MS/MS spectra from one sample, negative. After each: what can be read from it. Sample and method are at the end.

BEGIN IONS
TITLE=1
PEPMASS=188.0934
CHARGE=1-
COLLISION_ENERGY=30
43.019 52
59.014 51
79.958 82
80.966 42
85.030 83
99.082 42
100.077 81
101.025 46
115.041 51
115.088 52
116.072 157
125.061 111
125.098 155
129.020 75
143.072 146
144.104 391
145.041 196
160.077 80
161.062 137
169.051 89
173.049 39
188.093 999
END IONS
Likely formula C8H15NO4 ([M-H]-, ion C8H14NO4-). Elutes at 69 s.
Peak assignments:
43.019 C2H3O- (loss of C6H11NO3)
59.014 C2H3O2- (loss of C6H11NO2)
85.030 C4H5O2- (loss of C4H9NO2)
99.082 C6H11O- (loss of C2H3NO3)
100.077 C5H10NO- (loss of C3H4O3)
101.025 C4H5O3- (loss of C4H9NO)
115.041 C5H7O3- (loss of C3H7NO)
116.072 C5H10NO2- (loss of C3H4O2)
125.061 C7H9O2- (loss of CH5NO2)
129.020 C5H5O4- (loss of C3H9N)
143.072 C7H11O3- (loss of CH3NO)
144.104 C7H14NO2- (loss of CO2)
188.093 C8H14NO4- precursor

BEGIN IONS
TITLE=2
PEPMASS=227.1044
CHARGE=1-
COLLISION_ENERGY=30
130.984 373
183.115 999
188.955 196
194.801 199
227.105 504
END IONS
Best ion formula, uncertain: C10H15N2O4-. The spectrum may be mixed. Elutes at 69 s.
Ranked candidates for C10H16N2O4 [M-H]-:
Pyroglutamylvaline, CC(C)C(NC(=O)C1CCC(=O)N1)C(=O)O, p=0.15
none of these, p=0.85
Peak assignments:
183.115 C9H15N2O2- (loss of CO2)
227.105 C10H15N2O4- precursor

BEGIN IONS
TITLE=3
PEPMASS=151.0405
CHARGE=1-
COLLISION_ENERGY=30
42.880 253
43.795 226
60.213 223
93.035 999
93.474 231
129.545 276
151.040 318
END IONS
Ion formula C8H7O3-; adduct and structure open. A better scan would help confirm this. Elutes at 72 s.

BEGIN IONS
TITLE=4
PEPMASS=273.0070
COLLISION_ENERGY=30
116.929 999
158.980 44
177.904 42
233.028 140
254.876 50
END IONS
Likely inorganic or metal-containing ion. The spectrum may be mixed. Elutes at 73 s.

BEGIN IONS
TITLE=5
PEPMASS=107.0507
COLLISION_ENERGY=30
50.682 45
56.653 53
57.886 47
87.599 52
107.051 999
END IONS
Best ion formula, uncertain: C7H7O-. Possibly formed in the source. Elutes at 84 s.

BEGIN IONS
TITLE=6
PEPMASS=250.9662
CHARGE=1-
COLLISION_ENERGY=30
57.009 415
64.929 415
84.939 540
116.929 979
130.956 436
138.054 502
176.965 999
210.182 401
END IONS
Likely inorganic or metal-containing ion. Elutes at 84 s.

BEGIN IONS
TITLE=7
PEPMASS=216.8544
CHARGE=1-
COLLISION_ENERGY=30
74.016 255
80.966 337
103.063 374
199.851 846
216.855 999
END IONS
Likely inorganic or metal-containing ion. A better scan would help confirm this. Elutes at 87 s.

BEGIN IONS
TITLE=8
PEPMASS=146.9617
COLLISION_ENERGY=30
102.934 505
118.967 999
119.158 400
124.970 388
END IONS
Likely inorganic or metal-containing ion. Elutes at 88 s.

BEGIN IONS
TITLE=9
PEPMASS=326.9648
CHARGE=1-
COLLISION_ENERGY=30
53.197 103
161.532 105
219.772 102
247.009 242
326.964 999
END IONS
Ion formula C12H7O7S2-; adduct and structure open. A better scan would help confirm this. Elutes at 88 s.

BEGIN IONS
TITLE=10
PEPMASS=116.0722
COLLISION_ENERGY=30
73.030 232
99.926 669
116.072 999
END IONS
Ion formula C5H10NO2-; adduct and structure open. Elutes at 90 s.

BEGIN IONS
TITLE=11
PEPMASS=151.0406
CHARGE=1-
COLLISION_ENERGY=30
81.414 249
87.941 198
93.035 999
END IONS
Tentatively Phenoxyacetic acid, O=C(O)COc1ccccc1 (C8H8O3, [M-H]-). Likely class: Benzene and substituted derivatives. A better scan would help confirm this. Elutes at 95 s.
Ranked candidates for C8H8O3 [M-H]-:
Phenoxyacetic acid, O=C(O)COc1ccccc1, p=0.59
2,4'-dihydroxyacetophenone, O=C(CO)c1ccc(O)cc1, p=0.04
none of these, p=0.37
Peak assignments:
93.035 C6H5O- (loss of C2H2O2)

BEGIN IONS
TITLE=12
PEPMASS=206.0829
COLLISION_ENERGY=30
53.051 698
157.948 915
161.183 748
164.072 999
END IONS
Likely formula C11H13NO3 ([M-H]-, ion C11H12NO3-). Much of the strong signal is not assigned to this ion. Elutes at 99 s.

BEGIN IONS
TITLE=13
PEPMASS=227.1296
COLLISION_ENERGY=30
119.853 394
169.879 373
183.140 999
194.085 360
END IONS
Likely formula C12H20O4 ([M-H]-, ion C12H19O4-). Much of the strong signal is not assigned to this ion. Elutes at 101 s.

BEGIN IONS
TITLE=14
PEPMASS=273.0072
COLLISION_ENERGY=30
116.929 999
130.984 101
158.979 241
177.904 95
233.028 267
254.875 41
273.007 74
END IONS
Likely inorganic or metal-containing ion. The spectrum may be mixed. Elutes at 103 s.

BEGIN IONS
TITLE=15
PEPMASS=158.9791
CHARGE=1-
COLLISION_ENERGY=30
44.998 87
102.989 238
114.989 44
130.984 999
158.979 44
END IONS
Likely magnesium adduct ion: MgC3H3O6-. Elutes at 119 s.

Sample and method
MS platform: Thermo Orbitrap Exploris 120
Treatment: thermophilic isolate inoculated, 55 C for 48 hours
Material: sterilized milk culture
Strain: isolate FR1
Method: negative ion mode
Group: thermophile
This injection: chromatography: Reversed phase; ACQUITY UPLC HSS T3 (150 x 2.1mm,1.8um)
Study: Community structure and metabolite profiles of psychrophiles and thermophiles in bovine raw milk from arid inland areas
